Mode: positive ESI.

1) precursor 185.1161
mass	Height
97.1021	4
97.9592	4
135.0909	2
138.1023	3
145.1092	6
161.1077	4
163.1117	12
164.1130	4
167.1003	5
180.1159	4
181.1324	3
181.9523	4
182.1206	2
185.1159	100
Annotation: Tentative composition C10H17O3+. This scan alone may not settle the call. Eluted at 202 s.

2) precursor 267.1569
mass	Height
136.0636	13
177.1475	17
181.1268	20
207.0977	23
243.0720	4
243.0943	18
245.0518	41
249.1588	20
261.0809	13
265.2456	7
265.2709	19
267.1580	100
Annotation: Tentative composition C15H23O4+. This scan alone may not settle the call. Eluted at 206 s.

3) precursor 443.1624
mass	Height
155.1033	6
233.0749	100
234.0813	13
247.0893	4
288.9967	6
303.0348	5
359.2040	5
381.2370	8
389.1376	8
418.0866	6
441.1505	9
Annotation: Tentative composition C22H28NaO8+. This scan alone may not settle the call. Some main peaks are unassigned, so the spectrum may be mixed. Eluted at 208 s.

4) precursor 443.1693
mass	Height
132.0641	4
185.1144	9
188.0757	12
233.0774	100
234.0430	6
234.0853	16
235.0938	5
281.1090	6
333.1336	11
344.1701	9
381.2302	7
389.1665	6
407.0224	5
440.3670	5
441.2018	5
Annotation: The ion is C22H28NaO8+. This scan alone may not settle the call. Eluted at 211 s.
Peak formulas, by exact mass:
  185.1144 C8H18NaO3+
  233.0774 C11H14NaO4+
  235.0938 C11H16NaO4+

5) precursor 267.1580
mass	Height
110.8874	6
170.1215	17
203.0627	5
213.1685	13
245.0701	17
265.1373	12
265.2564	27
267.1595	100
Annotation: The ion is C15H23O4+. This scan alone may not settle the call. Eluted at 215 s.

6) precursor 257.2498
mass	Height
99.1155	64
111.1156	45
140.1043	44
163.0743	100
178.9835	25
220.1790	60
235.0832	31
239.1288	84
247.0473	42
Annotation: Unknown. Eluted at 216 s.

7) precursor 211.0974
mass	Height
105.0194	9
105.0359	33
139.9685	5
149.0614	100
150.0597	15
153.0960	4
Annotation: Likely 2-(2-Hydroxyethoxy)ethyl benzoate, O=C(OCCOCCO)c1ccccc1 (C11H14O4, [M+H]+). This scan alone may not settle the call. Eluted at 221 s.
Peak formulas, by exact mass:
  105.0194 C3H5O4+
  149.0614 C9H9O2+ (*CCOC(=O)c1ccccc1)
Possible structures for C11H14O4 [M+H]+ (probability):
  2-(2-Hydroxyethoxy)ethyl benzoate, O=C(OCCOCCO)c1ccccc1 (0.77)
  other (0.23)

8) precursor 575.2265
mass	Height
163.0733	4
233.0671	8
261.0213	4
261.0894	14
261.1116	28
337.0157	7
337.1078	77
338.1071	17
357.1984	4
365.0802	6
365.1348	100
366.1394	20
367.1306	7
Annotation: Ion C31H36NaO9+, likely [M+Na]+ of C31H36O9; structure open. Eluted at 226 s.
Peak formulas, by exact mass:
  163.0733 C8H12NaO2+
  233.0671 C9H13O7+
  367.1306 C23H20NaO3+

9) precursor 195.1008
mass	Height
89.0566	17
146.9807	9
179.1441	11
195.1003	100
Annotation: Tentative composition C11H15O3+. This scan alone may not settle the call. Eluted at 227 s.

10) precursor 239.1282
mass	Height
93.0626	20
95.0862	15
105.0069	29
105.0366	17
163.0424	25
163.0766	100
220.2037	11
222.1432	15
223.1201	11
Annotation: The ion is C13H19O4+. This scan alone may not settle the call. Some main peaks are unassigned, so the spectrum may be mixed. Eluted at 227 s.

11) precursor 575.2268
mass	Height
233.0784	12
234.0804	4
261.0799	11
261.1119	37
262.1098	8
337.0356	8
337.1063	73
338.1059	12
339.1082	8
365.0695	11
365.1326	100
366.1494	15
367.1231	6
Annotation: Ion C31H36NaO9+, likely [M+Na]+ of C31H36O9; structure open. Eluted at 228 s.
Peak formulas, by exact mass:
  365.0695 C20H13O7+
  365.1326 C20H22NaO5+

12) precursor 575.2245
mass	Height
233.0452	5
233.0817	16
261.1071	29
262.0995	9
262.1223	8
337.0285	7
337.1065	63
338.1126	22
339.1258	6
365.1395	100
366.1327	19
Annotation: Ion C31H36NaO9+, likely [M+Na]+ of C31H36O9; structure open. Eluted at 231 s.
Peak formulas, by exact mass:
  233.0452 C12H9O5+
  233.0817 C13H13O4+
  261.1071 C13H18NaO4+
  337.0285 C16H10NaO7+
  339.1258 C20H19O5+

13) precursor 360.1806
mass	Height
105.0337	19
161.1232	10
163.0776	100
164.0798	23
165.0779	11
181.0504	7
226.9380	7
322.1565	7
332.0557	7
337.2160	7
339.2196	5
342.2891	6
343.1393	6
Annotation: The ion is C20H26NO5+. This scan alone may not settle the call. Some main peaks are unassigned, so the spectrum may be mixed. Eluted at 232 s.

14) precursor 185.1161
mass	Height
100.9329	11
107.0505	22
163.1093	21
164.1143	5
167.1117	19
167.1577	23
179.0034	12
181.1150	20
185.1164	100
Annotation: Tentative composition C10H17O3+. This scan alone may not settle the call. Eluted at 248 s.

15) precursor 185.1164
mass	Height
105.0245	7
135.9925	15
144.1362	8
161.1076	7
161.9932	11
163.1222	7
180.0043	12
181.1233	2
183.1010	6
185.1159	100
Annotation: Tentative composition C10H17O3+. This scan alone may not settle the call. Eluted at 250 s.

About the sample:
Acquired on: maXis
Method: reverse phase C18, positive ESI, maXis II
Run type: blank
Study: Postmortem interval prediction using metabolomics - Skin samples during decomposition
